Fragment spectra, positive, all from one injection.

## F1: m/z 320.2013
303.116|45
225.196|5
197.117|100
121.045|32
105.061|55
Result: Ion formula probably C22H26NO+. A better scan would help confirm this. Some main peaks are unassigned, so the spectrum may be mixed. Elutes at 7.3 min.

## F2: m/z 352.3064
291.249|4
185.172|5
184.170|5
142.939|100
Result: Ion formula probably C18H42NO5+. This ion alone may not settle the call. Some main peaks are unassigned, so the spectrum may be mixed. Elutes at 6.5 min.

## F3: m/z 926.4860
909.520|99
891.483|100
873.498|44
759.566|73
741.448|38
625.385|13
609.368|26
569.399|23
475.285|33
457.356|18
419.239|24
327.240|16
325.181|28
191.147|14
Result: Composition C57H68NO10+; not identified further. A better scan would help confirm this. Some main peaks are unassigned, so the spectrum may be mixed. Elutes at 7.3 min.

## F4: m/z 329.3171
329.318|16 "C19H41N2O2+ precursor"
268.264|100 "C17H34NO+ (C2H7NO lost)"
Result: Ion formula probably C19H41N2O2+. Confidence 0.87. Elutes at 7.1 min.
Possible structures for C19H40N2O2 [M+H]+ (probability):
N,N-dimethyl-3-(tetradecanoylamino)propan-1-amine oxide, CCCCCCCCCCCCCC(=O)NCCC[N+](C)(C)[O-] (0.24)
other (0.76)

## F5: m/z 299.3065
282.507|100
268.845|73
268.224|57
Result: Composition C18H39N2O+; not identified further. A better scan would help confirm this. Some main peaks are unassigned, so the spectrum may be mixed. Elutes at 7.2 min.

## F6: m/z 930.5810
457.281|14 "C24H41O8+"
439.270|17 "C24H39O7+"
339.182|14 "C21H25NO3+•"
329.234|13 "C18H33O5+"
321.172|8
229.144|65 "C12H21O4+"
211.133|100 "C12H19O3+"
193.123|22 "C12H17O2+"
175.113|8 "C12H15O+"
147.066|30 "C6H11O4+"
141.092|17 "C8H13O2+"
129.055|84 "C6H9O3+"
111.044|86 "C6H7O2+"
101.060|31 "C5H9O2+"
Result: Likely formula C48H80O16 ([M+NH4]+, ion C48H84NO16+). Confidence 0.75. Elutes at 6.8 min.

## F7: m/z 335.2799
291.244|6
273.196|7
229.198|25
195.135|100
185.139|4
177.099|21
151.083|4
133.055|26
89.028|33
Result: Composition C18H39O5+; not identified further. A better scan would help confirm this. Some main peaks are unassigned, so the spectrum may be mixed. Elutes at 6.5 min.

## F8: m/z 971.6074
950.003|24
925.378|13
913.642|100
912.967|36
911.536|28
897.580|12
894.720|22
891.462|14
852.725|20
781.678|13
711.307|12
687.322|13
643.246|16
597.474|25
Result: Ion formula probably C50H87N2O16+. This ion alone may not settle the call. Some main peaks are unassigned, so the spectrum may be mixed. Elutes at 6.9 min.

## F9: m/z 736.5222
305.249|74 "C20H33O2+"
287.239|7
261.222|52 "C18H29O+"
209.118|9 "C12H17O3+"
191.108|6 "C12H15O2+"
177.113|25 "C8H17O4+"
175.097|6 "C8H15O4+"
165.092|21 "C10H13O2+"
163.112|6 "C11H15O+"
149.097|6 "C10H13O+"
147.081|11 "C10H11O+"
133.086|100 "C6H13O3+"
131.071|9 "C6H11O3+"
121.065|17 "C8H9O+"
Result: Likely formula C38H70O12 ([M+NH4]+, ion C38H74NO12+). Confidence 0.86. Elutes at 6.9 min.
Possible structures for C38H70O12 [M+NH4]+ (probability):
CCCCCCCCCCc1ccc(OCCOCCOCCOCCOCCOCCOCCOCCOCCOCCOCCO)cc1 (in silico) (0.21)
other (0.79)

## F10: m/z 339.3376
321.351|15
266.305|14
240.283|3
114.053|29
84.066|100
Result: Composition C21H43N2O+; not identified further. A better scan would help confirm this. Some main peaks are unassigned, so the spectrum may be mixed. Elutes at 6.8 min.

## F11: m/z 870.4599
853.399|39
835.423|19 "C54H59O8+ (H2O + NH3 lost)"
759.404|28 "C52H55O5+"
741.445|18
729.422|4
703.403|100
609.368|8
569.316|23 "C36H43NO5+•"
549.301|5 "C37H41O4+"
475.289|26 "C34H37NO+•"
457.316|4
419.220|17
327.216|8
325.214|7
Result: Ion formula probably C54H64NO9+. A better scan would help confirm this. Confidence 0.82. Elutes at 7.0 min.

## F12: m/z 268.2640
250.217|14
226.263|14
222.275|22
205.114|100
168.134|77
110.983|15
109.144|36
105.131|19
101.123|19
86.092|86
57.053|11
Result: Ion formula probably C17H34NO+. A better scan would help confirm this. Some main peaks are unassigned, so the spectrum may be mixed. Elutes at 6.5 min.

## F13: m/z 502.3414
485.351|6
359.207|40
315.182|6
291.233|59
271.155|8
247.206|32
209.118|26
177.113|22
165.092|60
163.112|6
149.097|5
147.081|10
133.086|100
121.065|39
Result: Low-mass fragments fit 165.092 C10H13O2+, 163.112 C11H15O+, 149.097 C10H13O+, 133.086 C6H13O3+, 121.065 C8H9O+. Commonly read as 133.086 (polyethylene glycol unit), though other structures fit. Elutes at 7.4 min.

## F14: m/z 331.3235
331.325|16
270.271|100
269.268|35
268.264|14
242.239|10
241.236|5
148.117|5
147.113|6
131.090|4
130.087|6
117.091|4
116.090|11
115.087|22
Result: Low-mass fragments fit 130.087 C6H12NO2+, 115.087 C5H11N2O+. Elutes at 6.7 min.

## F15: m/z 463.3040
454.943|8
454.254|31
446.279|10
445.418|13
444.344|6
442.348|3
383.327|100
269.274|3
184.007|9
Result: Composition C25H44NaO6+; not identified further. This ion alone may not settle the call. Elutes at 7.1 min.

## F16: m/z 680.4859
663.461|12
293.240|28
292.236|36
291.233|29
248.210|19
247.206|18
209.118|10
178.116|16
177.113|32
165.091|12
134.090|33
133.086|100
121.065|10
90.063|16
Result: Ion formula probably C35H68NO11+. What was isolated is the M+2 isotope of that ion. Confidence 0.64. Elutes at 6.6 min.

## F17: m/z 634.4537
335.259|6 "C21H35O3+"
291.233|73 "C19H31O2+"
273.222|6 "C19H29O+"
247.206|43 "C17H27O+"
209.118|11 "C12H17O3+"
191.107|4
177.113|25 "C8H17O4+"
165.091|22 "C10H13O2+"
163.112|4
149.097|7 "C10H13O+"
147.081|10 "C10H11O+"
133.086|100 "C6H13O3+"
131.071|6 "C6H11O3+"
121.065|16 "C8H9O+"
Result: [M+NH4]+ of C33H60O10; best candidate, uncertain: Nonoxynol-9, CCCCCCCCCc1ccc(OCCOCCOCCOCCOCCOCCOCCOCCOCCO)cc1. Confidence 0.52. Elutes at 6.6 min.
Possible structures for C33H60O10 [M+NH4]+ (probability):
Nonoxynol-9, CCCCCCCCCc1ccc(OCCOCCOCCOCCOCCOCCOCCOCCOCCO)cc1 (0.52)
CCC(C)CCC(CC)c1ccc(OCCOCCOCCOCCOCCOCCOCCOCCOCCO)cc1 (0.07)
CCC(C)CC(C)(CC)c1ccc(OCCOCCOCCOCCOCCOCCOCCOCCOCCO)cc1 (0.06)
CCCCCCC(C)(C)c1ccc(OCCOCCOCCOCCOCCOCCOCCOCCOCCO)cc1 (0.05)
other (0.30)

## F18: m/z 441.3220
315.181|19 "C16H27O6+"
291.233|38 "C19H31O2+"
271.155|7 "C14H23O5+"
247.206|47 "C17H27O+"
227.129|5 "C12H19O4+"
209.118|22 "C12H17O3+"
177.112|9
165.091|73 "C10H13O2+"
149.097|6 "C10H13O+"
147.081|12 "C10H11O+"
142.939|5
133.086|82
121.065|100 "C8H9O+"
Result: [M+H]+ of C25H44O6; a weak lead is CCCCCCCCCc1ccc(OCCOCCOCCOCCOCCO)cc1 or something close to it. Confidence 0.52. Elutes at 7.0 min.
Possible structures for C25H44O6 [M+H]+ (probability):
CCCCCCCCCc1ccc(OCCOCCOCCOCCOCCO)cc1 (0.21)
CCCCCCC(C)(C)c1ccc(OCCOCCOCCOCCOCCO)cc1 (0.09)
CCC(C)CCC(CC)c1ccc(OCCOCCOCCOCCOCCO)cc1 (0.04)
other (0.66)

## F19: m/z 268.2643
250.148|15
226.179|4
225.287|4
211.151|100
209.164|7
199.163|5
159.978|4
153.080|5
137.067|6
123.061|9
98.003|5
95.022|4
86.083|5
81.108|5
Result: Ion formula probably C17H34NO+. A better scan would help confirm this. Some main peaks are unassigned, so the spectrum may be mixed. Elutes at 7.2 min.

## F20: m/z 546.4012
529.376|4 "C29H53O8+ (NH3 lost)"
403.233|15 "C20H35O8+"
335.258|6
315.181|5 "C16H27O6+"
291.233|65 "C19H31O2+"
247.206|44 "C17H27O+"
209.118|22 "C12H17O3+"
191.107|4 "C12H15O2+"
177.112|23
165.091|43 "C10H13O2+"
149.097|6 "C10H13O+"
147.081|12 "C10H11O+"
133.086|100
121.065|31 "C8H9O+"
Result: [M+NH4]+ of C29H52O8; a weak lead is CCCCCCCCCc1ccc(OCCOCCOCCOCCOCCOCCOCCO)cc1 or something close to it. Confidence 0.51. Elutes at 7.0 min.
Possible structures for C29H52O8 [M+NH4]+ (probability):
CCCCCCCCCc1ccc(OCCOCCOCCOCCOCCOCCOCCO)cc1 (0.21)
CCCCCCC(C)(C)c1ccc(OCCOCCOCCOCCOCCOCCOCCO)cc1 (0.17)
other (0.62)

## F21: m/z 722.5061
335.260|4
291.233|70 "C19H31O2+"
273.222|8 "C19H29O+"
247.206|52 "C17H27O+"
209.118|7 "C12H17O3+"
191.107|5 "C12H15O2+"
177.113|22 "C8H17O4+"
175.097|5 "C8H15O4+"
165.091|17 "C10H13O2+"
149.097|6 "C10H13O+"
147.081|12 "C10H11O+"
133.086|100 "C6H13O3+"
131.071|7 "C6H11O3+"
121.065|14 "C8H9O+"
Result: [M+NH4]+ of C37H68O12; a weak lead is CCCCCCCCCc1ccc(OCCOCCOCCOCCOCCOCCOCCOCCOCCOCCOCCO)cc1 or something close to it. Confidence 0.53. Elutes at 6.5 min.
Possible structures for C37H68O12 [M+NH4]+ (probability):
CCCCCCCCCc1ccc(OCCOCCOCCOCCOCCOCCOCCOCCOCCOCCOCCO)cc1 (0.39)
CCCCCCC(C)(C)c1ccc(OCCOCCOCCOCCOCCOCCOCCOCCOCCOCCOCCO)cc1 (0.05)
CCC(C)CCC(CC)c1ccc(OCCOCCOCCOCCOCCOCCOCCOCCOCCOCCOCCO)cc1 (0.05)
CCCCCC(C)(CC)c1ccc(OCCOCCOCCOCCOCCOCCOCCOCCOCCOCCOCCO)cc1 (0.04)
other (0.47)

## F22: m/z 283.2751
283.275|55 "C17H35N2O+ precursor"
254.248|100 "C16H32NO+ (CH3N lost)"
240.233|85 "C15H30NO+ (C2H5N lost)"
214.217|4 "C13H28NO+ (C4H7N lost)"
101.107|5 "C5H13N2+"
Result: Likely formula C17H34N2O ([M+H]+, ion C17H35N2O+). Confidence 0.88. Elutes at 7.1 min.
Possible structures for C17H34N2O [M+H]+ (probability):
1-(1,4-diazepan-1-yl)dodecan-1-one, CCCCCCCCCCCC(=O)N1CCCNCC1 (0.10)
N-methyl-N-pyrrolidin-3-yldodecanamide, CCCCCCCCCCCC(=O)N(C)C1CCNC1 (0.04)
other (0.86)

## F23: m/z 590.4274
447.260|5 "C22H39O9+"
335.258|4
291.233|72 "C19H31O2+"
273.221|5 "C19H29O+"
247.206|42 "C17H27O+"
209.118|14 "C12H17O3+"
191.106|4 "C12H15O2+"
177.113|22
165.091|31 "C10H13O2+"
149.096|6 "C10H13O+"
147.081|11 "C10H11O+"
133.086|100
131.071|4
121.065|23 "C8H9O+"
Result: [M+NH4]+ of C31H56O9; a weak lead is CCCCCCCCCc1ccc(OCCOCCOCCOCCOCCOCCOCCOCCO)cc1 or something close to it. Confidence 0.52. Elutes at 6.6 min.
Possible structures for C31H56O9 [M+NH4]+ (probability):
CCCCCCCCCc1ccc(OCCOCCOCCOCCOCCOCCOCCOCCO)cc1 (0.32)
CCCCCCC(C)(C)c1ccc(OCCOCCOCCOCCOCCOCCOCCOCCO)cc1 (0.06)
CCC(C)CCC(CC)c1ccc(OCCOCCOCCOCCOCCOCCOCCOCCO)cc1 (0.04)
CCCCC(CCCC)c1ccc(OCCOCCOCCOCCOCCOCCOCCOCCO)cc1 (0.04)
CCCCCC(C)(CC)c1ccc(OCCOCCOCCOCCOCCOCCOCCOCCO)cc1 (0.03)
other (0.51)

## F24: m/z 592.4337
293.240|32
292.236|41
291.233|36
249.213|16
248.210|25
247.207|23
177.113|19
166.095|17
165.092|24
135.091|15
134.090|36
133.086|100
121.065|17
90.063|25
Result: Ion formula probably C31H60NO9+. What was isolated is the M+2 isotope of that ion. Confidence 0.51. Elutes at 6.8 min.

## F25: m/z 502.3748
485.347|9 "C27H49O7+ (NH3 lost)"
361.275|8
359.207|50 "C18H31O7+"
335.259|5
315.181|7 "C16H27O6+"
291.233|63
271.155|9 "C14H23O5+"
247.206|39 "C17H27O+"
209.118|30 "C12H17O3+"
177.113|31
165.092|67 "C10H13O2+"
147.081|9 "C10H11O+"
133.086|100
121.065|39 "C8H9O+"
Result: [M+NH4]+ of C27H48O7; a weak lead is CCCCCCCCCc1ccc(OCCOCCOCCOCCOCCOCCO)cc1 or something close to it. Confidence 0.52. Elutes at 6.8 min.
Possible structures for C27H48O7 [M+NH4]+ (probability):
CCCCCCCCCc1ccc(OCCOCCOCCOCCOCCOCCO)cc1 (0.37)
CCCCCCC(C)(C)c1ccc(OCCOCCOCCOCCOCCOCCO)cc1 (0.29)
CCC(C)CCC(CC)c1ccc(OCCOCCOCCOCCOCCOCCO)cc1 (0.04)
other (0.30)

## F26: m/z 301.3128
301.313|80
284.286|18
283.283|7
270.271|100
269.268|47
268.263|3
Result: Ion formula probably C18H39N2O+. What was isolated is the M+2 isotope of that ion. Elutes at 7.2 min.

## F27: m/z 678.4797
335.259|4 "C21H35O3+"
291.233|75 "C19H31O2+"
274.883|4
273.222|6 "C19H29O+"
247.206|49 "C17H27O+"
209.118|8 "C12H17O3+"
191.107|5 "C12H15O2+"
177.113|26 "C8H17O4+"
165.092|20 "C10H13O2+"
149.097|6 "C10H13O+"
147.081|12 "C10H11O+"
133.086|100 "C6H13O3+"
131.071|8 "C6H11O3+"
121.065|16 "C8H9O+"
Result: [M+NH4]+ of C35H64O11; a weak lead is CCCCCCCCCc1ccc(OCCOCCOCCOCCOCCOCCOCCOCCOCCOCCO)cc1 or something close to it. Confidence 0.53. Elutes at 6.5 min.
Possible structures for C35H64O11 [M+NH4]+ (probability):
CCCCCCCCCc1ccc(OCCOCCOCCOCCOCCOCCOCCOCCOCCOCCO)cc1 (0.34)
CC(C)CC(C)CC(C)c1ccc(OCCOCCOCCOCCOCCOCCOCCOCCOCCOCCO)cc1 (0.06)
CCC(C)CCC(CC)c1ccc(OCCOCCOCCOCCOCCOCCOCCOCCOCCOCCO)cc1 (0.06)
CCCCCCC(C)(C)c1ccc(OCCOCCOCCOCCOCCOCCOCCOCCOCCOCCO)cc1 (0.04)
CC(C)CCCCCCc1ccc(OCCOCCOCCOCCOCCOCCOCCOCCOCCOCCO)cc1 (0.03)
other (0.47)

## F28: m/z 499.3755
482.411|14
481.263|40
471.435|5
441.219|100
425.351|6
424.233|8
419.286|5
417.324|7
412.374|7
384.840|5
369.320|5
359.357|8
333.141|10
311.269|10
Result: Composition C27H51N2O6+; not identified further. This ion alone may not settle the call. Some main peaks are unassigned, so the spectrum may be mixed. Elutes at 7.1 min.

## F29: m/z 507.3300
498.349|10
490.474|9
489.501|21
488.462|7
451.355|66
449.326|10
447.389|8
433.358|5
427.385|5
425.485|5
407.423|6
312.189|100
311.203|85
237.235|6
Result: Composition C27H48NaO7+; not identified further. This ion alone may not settle the call. Elutes at 7.0 min.

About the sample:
Species: Homo sapiens
Instrument: LTQ Orbitrap Velos
Time: 48 h
Material: cells
Strain: HEK293T
Study: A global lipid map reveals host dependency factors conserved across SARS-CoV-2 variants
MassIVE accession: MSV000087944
